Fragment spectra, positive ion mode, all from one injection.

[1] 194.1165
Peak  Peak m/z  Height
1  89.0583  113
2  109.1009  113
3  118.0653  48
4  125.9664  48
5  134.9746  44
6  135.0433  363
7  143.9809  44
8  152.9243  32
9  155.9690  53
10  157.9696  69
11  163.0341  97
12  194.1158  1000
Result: C11H16NO2+; most likely C11H15NO2 as [M+H]+. No structure assigned. Estimated probability 0.71. Elutes at 533 s.
Annotated peaks: 109.1009: C8H13+ (loss of C3H3NO2); 118.0653: C8H8N+ (loss of C3H8O2); 135.0433: C8H7O2+ (loss of C3H9N); 194.1158: C11H16NO2+ precursor

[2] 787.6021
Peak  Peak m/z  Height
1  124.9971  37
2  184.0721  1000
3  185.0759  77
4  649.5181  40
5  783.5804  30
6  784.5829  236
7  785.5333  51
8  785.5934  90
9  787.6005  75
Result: The ion is C44H85NO8P+. Class: Glycerophospholipids. The selected precursor is its M+1 isotope peak. Estimated probability 0.93. Elutes at 626 s.

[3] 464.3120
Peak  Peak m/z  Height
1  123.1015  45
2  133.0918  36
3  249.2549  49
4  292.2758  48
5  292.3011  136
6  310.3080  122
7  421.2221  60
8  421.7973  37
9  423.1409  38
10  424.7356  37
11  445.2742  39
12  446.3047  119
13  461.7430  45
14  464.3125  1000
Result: The ion is C23H47NO6P+. This scan alone may not settle the call. Elutes at 530 s.

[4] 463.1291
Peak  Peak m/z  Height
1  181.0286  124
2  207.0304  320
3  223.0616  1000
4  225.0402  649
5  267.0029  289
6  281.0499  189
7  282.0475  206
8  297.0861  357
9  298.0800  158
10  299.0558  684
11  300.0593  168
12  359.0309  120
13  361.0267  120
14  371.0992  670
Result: Tentative composition C23H22F3N2O3S+. Estimated probability 0.77. Elutes at 605 s.
Annotated peaks: 281.0499: C16H7F2N2O+; 359.0309: C19H10F3O2S+

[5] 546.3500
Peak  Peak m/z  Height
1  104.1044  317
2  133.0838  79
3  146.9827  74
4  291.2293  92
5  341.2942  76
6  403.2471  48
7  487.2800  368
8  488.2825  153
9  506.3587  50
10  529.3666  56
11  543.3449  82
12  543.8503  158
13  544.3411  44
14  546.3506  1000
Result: Probably LPC 18:0, C26H54NO7P, as [M+Na]+. Elutes at 552 s.

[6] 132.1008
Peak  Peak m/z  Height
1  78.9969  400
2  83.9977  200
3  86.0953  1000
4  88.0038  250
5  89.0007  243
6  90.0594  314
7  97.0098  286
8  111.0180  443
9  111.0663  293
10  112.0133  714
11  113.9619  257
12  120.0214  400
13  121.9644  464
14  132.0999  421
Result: Tentative composition C6H14NO2+. This scan alone may not settle the call. Some main peaks are unassigned, so the spectrum may be mixed. Elutes at 615 s.

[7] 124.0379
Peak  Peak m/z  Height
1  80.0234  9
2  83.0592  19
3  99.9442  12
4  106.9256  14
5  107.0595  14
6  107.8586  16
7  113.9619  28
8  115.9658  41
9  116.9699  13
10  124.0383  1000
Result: Likely inorganic or metal-containing ion. This scan alone may not settle the call. Estimated probability 0.78. Elutes at 578 s.

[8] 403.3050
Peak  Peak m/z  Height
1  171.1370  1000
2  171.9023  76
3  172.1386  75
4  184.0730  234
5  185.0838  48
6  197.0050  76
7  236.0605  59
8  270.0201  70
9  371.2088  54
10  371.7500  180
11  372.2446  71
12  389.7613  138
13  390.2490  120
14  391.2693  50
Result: Tentatively Triethylene glycol bis(2-ethylhexanoate), CCCCC(CC)C(=O)OCCOCCOCCOC(=O)C(CC)CCCC or a related isomer (C22H42O6, [M+H]+). Estimated probability 0.56. Elutes at 636 s.
Annotated peaks: 171.1370: C10H19O2+; 184.0730: C9H12O4+•
Candidates for C22H42O6 [M+H]+, with the chance of each: Triethylene glycol bis(2-ethylhexanoate), CCCCC(CC)C(=O)OCCOCCOCCOC(=O)C(CC)CCCC (0.15); other (0.85)

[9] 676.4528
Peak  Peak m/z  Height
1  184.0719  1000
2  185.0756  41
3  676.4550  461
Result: C35H67NO9P+; most likely C35H66NO9P as [M+H]+. No structure assigned. Class: Glycerophospholipids. This scan alone may not settle the call. Estimated probability 0.81. Elutes at 592 s.
Annotated peaks: 184.0719: C5H15NO4P+; 676.4550: C35H67NO9P+ precursor

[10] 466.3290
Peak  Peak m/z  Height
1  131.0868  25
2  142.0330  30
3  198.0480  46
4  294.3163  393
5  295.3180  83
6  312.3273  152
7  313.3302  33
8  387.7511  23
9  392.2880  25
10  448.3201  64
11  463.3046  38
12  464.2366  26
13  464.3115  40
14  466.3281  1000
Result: Tentatively the lipid LPE O-18:1 (C23H48NO6P, [M+H]+). This scan alone may not settle the call. Estimated probability 0.54. Elutes at 564 s.
Annotated peaks: 294.3163: C20H40N+; 466.3281: C23H49NO6P+ precursor

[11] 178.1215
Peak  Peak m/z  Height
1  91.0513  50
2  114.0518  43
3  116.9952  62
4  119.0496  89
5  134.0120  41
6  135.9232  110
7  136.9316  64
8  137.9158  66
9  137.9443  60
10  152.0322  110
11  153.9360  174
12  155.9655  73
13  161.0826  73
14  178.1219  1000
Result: Tentative composition C11H16NO+. This scan alone may not settle the call. Elutes at 601 s.

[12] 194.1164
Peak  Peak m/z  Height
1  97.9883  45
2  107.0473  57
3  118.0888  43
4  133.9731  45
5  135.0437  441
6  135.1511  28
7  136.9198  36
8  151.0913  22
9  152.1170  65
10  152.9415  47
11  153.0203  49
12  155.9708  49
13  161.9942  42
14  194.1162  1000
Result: Tentative composition C11H16NO2+. Estimated probability 0.57. Elutes at 600 s.
Annotated peaks: 135.0437: C8H7O2+ (loss of C3H9N); 194.1162: C11H16NO2+ precursor

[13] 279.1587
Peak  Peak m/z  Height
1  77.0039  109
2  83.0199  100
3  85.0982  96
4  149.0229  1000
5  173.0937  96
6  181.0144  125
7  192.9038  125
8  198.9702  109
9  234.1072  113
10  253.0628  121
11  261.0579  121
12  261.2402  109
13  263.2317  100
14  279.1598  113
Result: The ion is C16H23O4+. Elutes at 539 s.

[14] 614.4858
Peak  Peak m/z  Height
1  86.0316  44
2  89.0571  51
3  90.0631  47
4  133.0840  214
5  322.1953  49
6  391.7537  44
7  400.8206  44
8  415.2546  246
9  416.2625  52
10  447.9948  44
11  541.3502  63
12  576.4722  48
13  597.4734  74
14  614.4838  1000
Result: Tentative composition C31H68NO10+. Elutes at 587 s.

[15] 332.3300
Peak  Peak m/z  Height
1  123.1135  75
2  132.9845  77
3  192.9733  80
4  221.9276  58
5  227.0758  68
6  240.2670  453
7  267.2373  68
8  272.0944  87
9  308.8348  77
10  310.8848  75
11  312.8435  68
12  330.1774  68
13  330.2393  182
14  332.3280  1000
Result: Tentatively Benzyl-dimethyl-tetradecylammonium, CCCCCCCCCCCCCC[N+](C)(C)Cc1ccccc1 or a related isomer (C23H42N, [M]+). Elutes at 542 s.

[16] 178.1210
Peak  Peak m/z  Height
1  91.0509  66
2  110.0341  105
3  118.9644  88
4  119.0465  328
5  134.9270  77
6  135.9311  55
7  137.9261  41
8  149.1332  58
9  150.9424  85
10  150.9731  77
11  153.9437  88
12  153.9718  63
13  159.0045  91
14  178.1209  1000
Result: The ion is C11H16NO+. This scan alone may not settle the call. Elutes at 534 s.

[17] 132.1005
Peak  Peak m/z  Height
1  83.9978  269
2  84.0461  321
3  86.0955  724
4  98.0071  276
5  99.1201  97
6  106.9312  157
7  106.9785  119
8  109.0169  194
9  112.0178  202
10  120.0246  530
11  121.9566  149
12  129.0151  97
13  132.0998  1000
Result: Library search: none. Formula: undetermined. Losses from the precursor: CH2O2 to 86.0955. Elutes at 583 s.

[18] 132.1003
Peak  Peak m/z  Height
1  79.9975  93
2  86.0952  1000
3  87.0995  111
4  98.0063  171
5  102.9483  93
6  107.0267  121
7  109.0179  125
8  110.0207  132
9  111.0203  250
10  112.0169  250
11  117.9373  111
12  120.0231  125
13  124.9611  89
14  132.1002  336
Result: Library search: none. Formula: undetermined. Losses from the precursor: CH2O2 to 86.0952. Elutes at 549 s.

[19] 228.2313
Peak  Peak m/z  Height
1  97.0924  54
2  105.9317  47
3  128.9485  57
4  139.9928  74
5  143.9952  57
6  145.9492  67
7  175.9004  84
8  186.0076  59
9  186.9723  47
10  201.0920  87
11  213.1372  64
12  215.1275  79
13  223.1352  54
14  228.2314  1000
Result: Tentative composition C14H30NO+. This scan alone may not settle the call. Elutes at 620 s.

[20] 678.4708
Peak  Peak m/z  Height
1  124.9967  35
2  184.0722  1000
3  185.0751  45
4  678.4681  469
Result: C35H69NO9P+; most likely C35H68NO9P as [M+H]+. No structure assigned. Class: Glycerophospholipids. Estimated probability 0.76. Elutes at 631 s.
Annotated peaks: 184.0722: C5H15NO4P+; 678.4681: C35H69NO9P+ precursor

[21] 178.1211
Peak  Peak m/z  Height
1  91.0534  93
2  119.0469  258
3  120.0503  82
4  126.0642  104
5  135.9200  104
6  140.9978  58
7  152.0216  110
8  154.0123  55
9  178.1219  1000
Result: The ion is C11H16NO+. This scan alone may not settle the call. Elutes at 632 s.

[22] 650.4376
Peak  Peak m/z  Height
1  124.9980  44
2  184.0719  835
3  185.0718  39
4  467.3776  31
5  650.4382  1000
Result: C33H65NO9P+; most likely C33H64NO9P as [M+H]+. No structure assigned. Class: Glycerophospholipids. Estimated probability 0.89. Elutes at 583 s.
Annotated peaks: 184.0719: C5H15NO4P+; 650.4382: C33H65NO9P+ precursor

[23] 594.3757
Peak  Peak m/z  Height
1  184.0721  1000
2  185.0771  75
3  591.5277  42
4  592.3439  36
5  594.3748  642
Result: C29H57NO9P+; most likely C29H56NO9P as [M+H]+. No structure assigned. This scan alone may not settle the call. Estimated probability 0.76. Elutes at 535 s.
Annotated peaks: 184.0721: C5H15NO4P+; 594.3748: C29H57NO9P+ precursor

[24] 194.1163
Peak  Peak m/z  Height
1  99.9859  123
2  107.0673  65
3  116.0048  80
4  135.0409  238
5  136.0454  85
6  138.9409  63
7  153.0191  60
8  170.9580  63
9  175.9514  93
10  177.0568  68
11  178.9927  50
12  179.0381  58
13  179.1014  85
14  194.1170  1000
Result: Tentative composition C11H16NO2+. This scan alone may not settle the call. Elutes at 568 s.

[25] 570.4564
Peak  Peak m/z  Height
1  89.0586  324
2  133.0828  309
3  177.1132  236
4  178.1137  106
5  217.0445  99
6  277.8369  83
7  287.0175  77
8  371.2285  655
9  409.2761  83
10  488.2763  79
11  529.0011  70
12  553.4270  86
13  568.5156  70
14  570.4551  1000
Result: Tentative composition C29H64NO9+. Estimated probability 0.56. Elutes at 588 s.
Annotated peaks: 89.0586: C4H9O2+; 177.1132: C11H15NO+•; 371.2285: C16H35O9+; 553.4270: C29H61O9+ (loss of NH3); 570.4551: C29H64NO9+ precursor

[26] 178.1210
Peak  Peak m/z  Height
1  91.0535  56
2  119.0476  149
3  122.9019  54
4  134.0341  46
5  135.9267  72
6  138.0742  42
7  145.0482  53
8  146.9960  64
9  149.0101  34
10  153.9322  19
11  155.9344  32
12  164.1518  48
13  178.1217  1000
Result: The ion is C11H16NO+. This scan alone may not settle the call. Elutes at 565 s.

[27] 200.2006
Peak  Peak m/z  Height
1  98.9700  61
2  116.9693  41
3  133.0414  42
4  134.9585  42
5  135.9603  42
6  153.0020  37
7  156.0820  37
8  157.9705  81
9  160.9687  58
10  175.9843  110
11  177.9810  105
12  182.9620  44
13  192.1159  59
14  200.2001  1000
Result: Tentative composition C12H26NO+. Elutes at 563 s.

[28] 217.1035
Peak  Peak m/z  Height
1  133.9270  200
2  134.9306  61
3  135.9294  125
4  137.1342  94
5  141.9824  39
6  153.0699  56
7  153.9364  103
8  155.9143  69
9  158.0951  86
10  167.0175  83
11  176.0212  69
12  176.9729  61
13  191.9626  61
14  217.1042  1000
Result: Likely inorganic or metal-containing ion. This scan alone may not settle the call. Estimated probability 0.70. Elutes at 619 s.

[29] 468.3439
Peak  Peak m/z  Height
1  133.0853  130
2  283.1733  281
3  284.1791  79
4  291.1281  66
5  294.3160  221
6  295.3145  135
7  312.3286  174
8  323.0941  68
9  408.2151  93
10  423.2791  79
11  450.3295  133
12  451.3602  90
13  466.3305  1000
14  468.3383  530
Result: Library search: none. Formula candidates: C23H51NO6P+, score 0.68. The first would be C23H50NO6P as [M+H]+. Assuming C23H51NO6P+: assigned ions: 450.3295 C23H49NO5P+, 294.3160 C20H40N+. Elutes at 562 s.

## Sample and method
Species: Mus musculus
Mass spectrometer: Bruker impact HD (Q-TOF)
Study design: Untargeted metabolomics of maternal and fetal samples from mice at embryonic day 15.5 in a maternal immune stimulation (MIA) pregnancy model.
Run details: time: embryonic day 15.5
Project: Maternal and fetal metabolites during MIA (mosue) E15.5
